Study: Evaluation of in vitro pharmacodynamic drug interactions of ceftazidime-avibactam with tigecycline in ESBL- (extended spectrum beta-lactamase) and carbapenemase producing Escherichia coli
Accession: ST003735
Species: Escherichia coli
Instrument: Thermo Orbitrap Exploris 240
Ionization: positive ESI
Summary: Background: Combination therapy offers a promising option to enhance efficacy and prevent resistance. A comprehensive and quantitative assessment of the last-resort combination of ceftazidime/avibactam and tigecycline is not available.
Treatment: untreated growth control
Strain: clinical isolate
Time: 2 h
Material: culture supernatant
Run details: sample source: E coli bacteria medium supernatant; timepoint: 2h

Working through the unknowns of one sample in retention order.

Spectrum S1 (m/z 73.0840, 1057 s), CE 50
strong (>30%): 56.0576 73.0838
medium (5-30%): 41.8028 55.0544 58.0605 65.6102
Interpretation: The ion is C4H10N+. What was isolated is the M+1 isotope of that ion.

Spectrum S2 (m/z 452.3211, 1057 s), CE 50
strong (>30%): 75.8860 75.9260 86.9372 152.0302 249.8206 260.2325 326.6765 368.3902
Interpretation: Best ion formula, uncertain: C22H46NO8+. A better scan would help confirm this. Some main peaks are unassigned, so the spectrum may be mixed.

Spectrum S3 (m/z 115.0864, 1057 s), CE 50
strong (>30%): 70.0650 [C4H8N+ loss of CH3NO]
medium (5-30%): 115.0865 [C5H11N2O+ (precursor)]
weak (<5%): 43.4616 50.1302 55.0715 56.5544
Interpretation: The ion is C5H11N2O+. Likely class: Carboxylic acids and derivatives. A better scan would help confirm this.
Chance of each structure: 0.30 Ornithine, NCCCC(N)C(=O)O as [M+H-H2O]+; 0.07 prolinamide, NC(=O)C1CCCN1 as [M+H]+; 0.04 3-aminopiperidin-2-one, NC1CCCNC1=O as [M+H]+; 0.59 not listed

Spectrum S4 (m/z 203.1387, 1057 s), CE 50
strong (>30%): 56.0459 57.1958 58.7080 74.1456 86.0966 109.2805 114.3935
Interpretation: The ion is C9H19N2O3+. A better scan would help confirm this. Some main peaks are unassigned, so the spectrum may be mixed.

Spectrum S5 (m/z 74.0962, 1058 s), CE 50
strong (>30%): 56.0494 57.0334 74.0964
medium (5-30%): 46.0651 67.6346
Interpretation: C4H12N+; most likely C4H11N as [M+H]+. No structure assigned. The spectrum may be mixed.

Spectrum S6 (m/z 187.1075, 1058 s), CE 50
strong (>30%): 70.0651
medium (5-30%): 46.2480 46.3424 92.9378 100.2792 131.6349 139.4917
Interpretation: The ion is C8H15N2O3+. A better scan would help confirm this. Some main peaks are unassigned, so the spectrum may be mixed.

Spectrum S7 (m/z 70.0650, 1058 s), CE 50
strong (>30%): 70.0650 [C4H8N+ (precursor)]
weak (<5%): 43.0541 [C3H7+ loss of HCN] 68.0493
Interpretation: The ion is C4H8N+.

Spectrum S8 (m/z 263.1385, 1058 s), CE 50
strong (>30%): 70.0651 [C4H8N+]
medium (5-30%): 73.1861 94.7054 203.7635 228.4104 251.6043
Interpretation: Best ion formula, uncertain: C14H19N2O3+.

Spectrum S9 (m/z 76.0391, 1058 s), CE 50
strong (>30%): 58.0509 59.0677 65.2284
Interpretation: Best ion formula, uncertain: C2H6NO2+. A better scan would help confirm this. Some main peaks are unassigned, so the spectrum may be mixed.

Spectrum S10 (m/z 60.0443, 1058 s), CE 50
strong (>30%): 43.0178 [C2H3O+ loss of NH3] 60.0443 [C2H6NO+ (precursor)]
medium (5-30%): 42.0338 [C2H4N+ loss of H2O]
weak (<5%): 47.7237
Interpretation: [M+H]+ of C2H5NO, probably Acetamide, CC(N)=O. Likely class: Carboximidic acids and derivatives.
Chance of each structure for C2H5NO [M+H]+: 0.81 Acetamide, CC(N)=O; 0.19 not listed

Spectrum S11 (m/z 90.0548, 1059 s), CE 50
strong (>30%): 44.0494 [C2H6N+ loss of CH2O2]
medium (5-30%): 72.0809
weak (<5%): 59.5897 77.3723 82.9238
Interpretation: C3H8NO2+; most likely C3H7NO2 as [M+H]+. No structure assigned.
Chance of each structure for C3H7NO2 [M+H]+: 0.34 Alanine, CC(N)C(=O)O; 0.04 Sarcosine, CNCC(=O)O; 0.04 beta-Alanine, NCCC(=O)O; 0.58 not listed

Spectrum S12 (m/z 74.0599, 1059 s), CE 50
strong (>30%): 56.0494 [C3H6N+ loss of H2O] 57.0334 [C3H5O+ loss of NH3] 74.0599 [C3H8NO+ (precursor)]
medium (5-30%): 46.0651 [C2H8N+ loss of CO] 48.0478 49.4082 51.1447 52.1972 57.5940
Interpretation: C3H8NO+; most likely C3H7NO as [M+H]+. No structure assigned.
Chance of each structure for C3H7NO [M+H]+: 0.39 Aminoacetone, CC(=O)CN; 0.09 Propanamide, CCC(N)=O; 0.03 2-aminoprop-2-en-1-ol, C=C(N)CO; 0.49 not listed

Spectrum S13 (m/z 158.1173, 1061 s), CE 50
strong (>30%): 112.1117 [C7H14N+ loss of CH2O2]
medium (5-30%): 43.1820 56.0495 [C3H6N+] 112.5540 132.7926 158.1179 [C8H16NO2+ (precursor)]
Interpretation: C8H16NO2+; most likely C8H15NO2 as [M+H]+. No structure assigned. Likely class: Carboxylic acids and derivatives. A better scan would help confirm this.

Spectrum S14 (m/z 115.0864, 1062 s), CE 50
strong (>30%): 70.0650 [C4H8N+ loss of CH3NO]
medium (5-30%): 115.0867 [C5H11N2O+ (precursor)]
weak (<5%): 46.7761 52.3534 60.7041 77.7561
Interpretation: The ion is C5H11N2O+. Likely class: Carboxylic acids and derivatives. A better scan would help confirm this.
Chance of each structure: 0.30 Ornithine, NCCCC(N)C(=O)O as [M+H-H2O]+; 0.07 prolinamide, NC(=O)C1CCCN1 as [M+H]+; 0.03 3-aminopiperidin-2-one, NC1CCCNC1=O as [M+H]+; 0.60 not listed

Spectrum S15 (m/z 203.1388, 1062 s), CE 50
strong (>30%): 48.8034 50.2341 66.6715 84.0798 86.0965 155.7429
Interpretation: The ion is C9H19N2O3+. A better scan would help confirm this. Some main peaks are unassigned, so the spectrum may be mixed.
